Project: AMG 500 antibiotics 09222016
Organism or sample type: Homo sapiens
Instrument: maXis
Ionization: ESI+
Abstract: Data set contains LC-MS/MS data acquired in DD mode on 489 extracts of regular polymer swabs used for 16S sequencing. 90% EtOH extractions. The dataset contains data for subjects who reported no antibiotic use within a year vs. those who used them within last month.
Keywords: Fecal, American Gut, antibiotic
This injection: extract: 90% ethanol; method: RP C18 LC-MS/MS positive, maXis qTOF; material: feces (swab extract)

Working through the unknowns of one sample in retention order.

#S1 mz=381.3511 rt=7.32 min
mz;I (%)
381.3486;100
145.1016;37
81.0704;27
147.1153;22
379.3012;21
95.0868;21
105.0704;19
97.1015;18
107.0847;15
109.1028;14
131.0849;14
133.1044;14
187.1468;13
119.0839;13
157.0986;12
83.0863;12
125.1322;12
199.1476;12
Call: Low-mass fragments fit 145.1016 C11H13+, 125.1322 C9H17+, 105.0704 C8H9+, 97.1015 C7H13+, 83.0863 C6H11+, 81.0704 C6H9+. Formula: undetermined. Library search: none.

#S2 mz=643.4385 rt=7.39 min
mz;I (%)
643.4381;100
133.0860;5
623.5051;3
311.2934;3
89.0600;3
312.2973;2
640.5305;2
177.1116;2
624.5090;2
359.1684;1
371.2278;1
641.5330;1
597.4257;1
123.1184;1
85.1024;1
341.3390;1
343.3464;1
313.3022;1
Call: Best ion formula, uncertain: C33H64NaO10+. This ion alone may not settle the call.

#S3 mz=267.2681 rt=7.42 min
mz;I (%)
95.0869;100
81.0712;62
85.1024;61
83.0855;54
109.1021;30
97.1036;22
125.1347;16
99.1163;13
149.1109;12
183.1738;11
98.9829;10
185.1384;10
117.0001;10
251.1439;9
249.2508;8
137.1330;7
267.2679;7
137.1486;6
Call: The ion is C18H35O+. This scan alone may not settle the call.

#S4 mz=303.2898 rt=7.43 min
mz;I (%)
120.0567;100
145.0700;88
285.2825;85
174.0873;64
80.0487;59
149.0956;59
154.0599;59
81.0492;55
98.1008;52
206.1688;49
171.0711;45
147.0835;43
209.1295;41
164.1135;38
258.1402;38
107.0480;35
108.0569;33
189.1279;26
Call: Best ion formula, uncertain: C18H39O3+. This ion alone may not settle the call. Much of the strong signal is not assigned to this ion.

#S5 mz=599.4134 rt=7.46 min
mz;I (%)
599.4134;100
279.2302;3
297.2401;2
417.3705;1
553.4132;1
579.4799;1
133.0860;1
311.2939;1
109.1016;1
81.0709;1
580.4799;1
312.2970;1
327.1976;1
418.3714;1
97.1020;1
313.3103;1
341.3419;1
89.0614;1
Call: Best ion formula, uncertain: C33H59O9+. This scan alone may not settle the call.

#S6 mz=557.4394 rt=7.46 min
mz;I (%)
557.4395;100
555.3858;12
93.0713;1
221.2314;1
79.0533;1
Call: Best ion formula, uncertain: C30H62NaO7+. This ion alone may not settle the call.

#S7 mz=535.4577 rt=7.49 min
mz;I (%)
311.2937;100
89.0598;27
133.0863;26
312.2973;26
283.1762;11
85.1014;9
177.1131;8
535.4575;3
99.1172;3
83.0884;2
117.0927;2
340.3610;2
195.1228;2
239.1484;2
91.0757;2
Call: Best ion formula, uncertain: C30H63O7+. This scan alone may not settle the call. Much of the strong signal is not assigned to this ion.

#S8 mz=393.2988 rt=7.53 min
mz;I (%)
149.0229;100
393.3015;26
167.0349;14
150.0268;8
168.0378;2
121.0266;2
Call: Likely formula C22H42O4 ([M+Na]+, ion C22H42NaO4+).

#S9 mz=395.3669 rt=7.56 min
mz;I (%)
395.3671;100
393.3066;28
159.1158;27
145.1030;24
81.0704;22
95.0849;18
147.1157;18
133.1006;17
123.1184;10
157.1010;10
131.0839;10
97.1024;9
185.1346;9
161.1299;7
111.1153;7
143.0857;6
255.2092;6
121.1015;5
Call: Best ion formula, uncertain: C29H47+.

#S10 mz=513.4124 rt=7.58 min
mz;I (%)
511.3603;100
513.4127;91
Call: The ion is C28H58NaO6+. This ion alone may not settle the call.

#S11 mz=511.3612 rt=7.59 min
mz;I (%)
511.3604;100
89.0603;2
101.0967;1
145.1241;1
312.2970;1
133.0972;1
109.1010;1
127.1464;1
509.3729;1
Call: Low-mass fragments fit 133.0972 C5H13N2O2+, 109.1010 C8H13+, 101.0967 C6H13O+, 89.0603 C4H9O2+. Commonly read as 89.0603 (polyethylene glycol unit), though other structures fit. Formula: undetermined. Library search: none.

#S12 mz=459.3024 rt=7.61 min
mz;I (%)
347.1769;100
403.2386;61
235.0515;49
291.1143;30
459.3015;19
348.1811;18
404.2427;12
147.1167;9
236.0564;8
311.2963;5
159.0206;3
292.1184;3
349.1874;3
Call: Losses from the precursor: C4H8 to 403.2386. Likely formula C28H43O3P ([M+H]+, ion C28H44O3P+). Class: Benzene and substituted derivatives. Estimated probability 0.89.
Possible structures for C28H43O3P [M+H]+ (probability): bis(2,4-ditert-butylphenyl) hydrogen phosphite, CC(C)(C)c1ccc(OP(O)Oc2ccc(C(C)(C)C)cc2C(C)(C)C)c(C(C)(C)C)c1 (0.49) | bis(3,5-ditert-butylphenyl) hydrogen phosphite, CC(C)(C)c1cc(OP(O)Oc2cc(C(C)(C)C)cc(C(C)(C)C)c2)cc(C(C)(C)C)c1 (0.03) | bis(3,4-ditert-butylphenyl) hydrogen phosphite, CC(C)(C)c1ccc(OP(O)Oc2ccc(C(C)(C)C)c(C(C)(C)C)c2)cc1C(C)(C)C (0.03) | none of these (0.45)

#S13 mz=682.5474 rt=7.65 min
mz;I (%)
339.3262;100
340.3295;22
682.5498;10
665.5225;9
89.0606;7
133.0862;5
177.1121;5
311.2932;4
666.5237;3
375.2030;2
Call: Likely formula C36H72O10 ([M+NH4]+, ion C36H76NO10+). Estimated probability 0.86.
Possible structures for C36H72O10 [M+NH4]+ (probability): CCCCCCCCCCCCCCCCCCCC(=O)OCCOCCOCCOCCOCCOCCOCCOCCO (in silico) (0.18) | CCCCCCCCC=CCCCCCCCCOCCOCCOCCOCCOCCOCCOCCOCCOCCO (0.05) | none of these (0.77)

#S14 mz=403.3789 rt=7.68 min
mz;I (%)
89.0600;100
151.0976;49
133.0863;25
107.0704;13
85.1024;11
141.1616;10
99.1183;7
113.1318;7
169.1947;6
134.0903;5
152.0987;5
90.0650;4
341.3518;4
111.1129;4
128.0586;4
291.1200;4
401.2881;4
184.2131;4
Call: Likely formula C24H50O4 ([M+H]+, ion C24H51O4+). This scan alone may not settle the call. Estimated probability 0.81.
Possible structures for C24H50O4 [M+H]+ (probability): 2-[2-(2-octadecoxyethoxy)ethoxy]ethanol, CCCCCCCCCCCCCCCCCCOCCOCCOCCO (0.31) | none of these (0.69)

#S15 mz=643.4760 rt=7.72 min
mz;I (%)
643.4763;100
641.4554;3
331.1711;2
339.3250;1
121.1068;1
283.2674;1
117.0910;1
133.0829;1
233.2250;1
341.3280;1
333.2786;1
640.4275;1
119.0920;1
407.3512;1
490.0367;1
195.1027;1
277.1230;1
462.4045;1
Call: The ion is C34H68NaO9+. This ion alone may not settle the call.

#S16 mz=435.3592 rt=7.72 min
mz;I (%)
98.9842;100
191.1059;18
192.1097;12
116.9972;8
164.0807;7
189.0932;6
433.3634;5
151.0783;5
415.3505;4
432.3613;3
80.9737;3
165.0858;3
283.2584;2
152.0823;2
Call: Tentatively Tris(2-ethylhexyl)phosphate, CCCCC(CC)COP(=O)(OCC(CC)CCCC)OCC(CC)CCCC (C24H51O4P, [M+H]+). Class: Organic phosphoric acids and derivatives. This scan alone may not settle the call. Estimated probability 0.62.
Possible structures for C24H51O4P [M+H]+ (probability): Tris(2-ethylhexyl)phosphate, CCCCC(CC)COP(=O)(OCC(CC)CCCC)OCC(CC)CCCC (0.62) | dodecyl dihexyl phosphate, CCCCCCCCCCCCOP(=O)(OCCCCCC)OCCCCCC (0.07) | trioctyl phosphate, CCCCCCCCOP(=O)(OCCCCCCCC)OCCCCCCCC (0.05) | didodecyl hydrogen phosphate, CCCCCCCCCCCCOP(=O)(O)OCCCCCCCCCCCC (0.03) | none of these (0.23)

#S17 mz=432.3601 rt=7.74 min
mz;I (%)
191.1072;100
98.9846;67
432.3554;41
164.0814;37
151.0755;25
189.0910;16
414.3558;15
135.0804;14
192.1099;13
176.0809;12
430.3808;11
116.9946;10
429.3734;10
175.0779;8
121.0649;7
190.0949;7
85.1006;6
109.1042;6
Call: Low-mass fragments fit 135.0804 C9H11O+, 121.0649 C8H9O+, 85.1006 C6H13+. Formula: undetermined. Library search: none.

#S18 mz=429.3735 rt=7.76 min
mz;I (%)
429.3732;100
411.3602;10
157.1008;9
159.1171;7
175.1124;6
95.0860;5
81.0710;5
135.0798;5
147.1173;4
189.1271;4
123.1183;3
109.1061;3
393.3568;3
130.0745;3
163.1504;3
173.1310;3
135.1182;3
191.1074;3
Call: The ion is C29H49O2+.

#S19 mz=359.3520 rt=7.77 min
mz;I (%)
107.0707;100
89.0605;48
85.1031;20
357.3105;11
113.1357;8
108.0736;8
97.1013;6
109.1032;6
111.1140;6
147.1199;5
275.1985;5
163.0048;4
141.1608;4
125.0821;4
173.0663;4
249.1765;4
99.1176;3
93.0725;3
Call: Low-mass fragments fit 107.0707 C4H11O3+, 97.1013 C7H13+, 89.0605 C4H9O2+. Commonly read as 89.0605 (polyethylene glycol unit), though other structures fit. Candidate ion formulas, none certain: C22H47O3+ (score 0.47, explains 36%). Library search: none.

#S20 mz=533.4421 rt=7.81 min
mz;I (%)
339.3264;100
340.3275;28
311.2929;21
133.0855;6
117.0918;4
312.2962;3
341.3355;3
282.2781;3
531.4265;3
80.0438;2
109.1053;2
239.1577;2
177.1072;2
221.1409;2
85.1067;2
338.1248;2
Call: Candidate ion formulas, none certain: C30H61O7+ (score 0.21, explains 33%). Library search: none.

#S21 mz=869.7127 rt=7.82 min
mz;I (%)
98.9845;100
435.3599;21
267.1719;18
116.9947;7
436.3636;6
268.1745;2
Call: Tentatively Tris(2-ethylhexyl)phosphate, CCCCC(CC)COP(=O)(OCC(CC)CCCC)OCC(CC)CCCC (C24H51O4P, [2M+H]+). Class: Organic phosphoric acids and derivatives. This ion alone may not settle the call. Estimated probability 0.55.

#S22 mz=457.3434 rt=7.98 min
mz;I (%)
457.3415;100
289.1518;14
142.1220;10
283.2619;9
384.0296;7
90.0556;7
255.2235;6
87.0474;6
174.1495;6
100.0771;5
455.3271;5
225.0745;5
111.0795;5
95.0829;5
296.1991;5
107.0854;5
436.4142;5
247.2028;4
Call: Low-mass fragments fit 174.1495 C9H20NO2+, 107.0854 C8H11+, 90.0556 C3H8NO2+. Formula: undetermined. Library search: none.

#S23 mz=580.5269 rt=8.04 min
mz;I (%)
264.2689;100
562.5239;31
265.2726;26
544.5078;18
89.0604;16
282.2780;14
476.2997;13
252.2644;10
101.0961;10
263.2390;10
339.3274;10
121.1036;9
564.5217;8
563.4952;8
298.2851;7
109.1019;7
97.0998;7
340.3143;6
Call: Losses from the precursor: 2 H2O to 544.5078. A weak lead: Cer 36:2;O3, C36H69NO4, [M+H]+. This scan alone may not settle the call. Estimated probability 0.52.

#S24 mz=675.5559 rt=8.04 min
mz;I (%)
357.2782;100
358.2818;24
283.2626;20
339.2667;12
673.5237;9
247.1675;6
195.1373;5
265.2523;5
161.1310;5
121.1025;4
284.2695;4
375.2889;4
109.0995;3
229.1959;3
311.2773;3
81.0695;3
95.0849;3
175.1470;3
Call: Likely formula C42H74O6 ([M+H]+, ion C42H75O6+). Class: Steroids and steroid derivatives. Estimated probability 0.87.
Possible structures for C42H74O6 [M+H]+ (probability): CCCCCCC(O)CCCCCCCCCCC(=O)OC1CCC2(C)C(CCC3C2CC(O)C2(C)C(C(C)CCC(=O)O)CCC32)C1 (in silico) (0.08) | CCCCCCC(O)CCCCCCCCCCC(=O)OC1CCC2(C)C(C1)CC(O)C1C2CCC2(C)C(C(C)CCC(=O)O)CCC12 (in silico) (0.06) | none of these (0.86)

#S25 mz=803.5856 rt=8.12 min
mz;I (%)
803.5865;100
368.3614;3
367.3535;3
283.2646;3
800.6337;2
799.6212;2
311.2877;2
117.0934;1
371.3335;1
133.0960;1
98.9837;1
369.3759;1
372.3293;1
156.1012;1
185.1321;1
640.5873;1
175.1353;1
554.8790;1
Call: Best ion formula, uncertain: C42H84NaO12+. This ion alone may not settle the call.
